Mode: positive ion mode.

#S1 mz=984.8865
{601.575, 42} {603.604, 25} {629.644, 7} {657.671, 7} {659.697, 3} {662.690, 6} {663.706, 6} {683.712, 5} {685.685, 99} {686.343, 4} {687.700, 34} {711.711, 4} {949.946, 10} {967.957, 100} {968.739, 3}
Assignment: Ion formula C63H118NO6+; adduct and structure open. Class: Glycerolipids. This scan alone may not settle the call. Observed at 4328 s.
Peak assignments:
687.700 C47H91O2+
685.685 C47H89O2+
603.604 C41H79O2+
601.575 C37H77O5+

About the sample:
Organism: Mus musculus
Acquired on: LTQ Orbitrap Velos
Material: lung
Time: 4 days
Method: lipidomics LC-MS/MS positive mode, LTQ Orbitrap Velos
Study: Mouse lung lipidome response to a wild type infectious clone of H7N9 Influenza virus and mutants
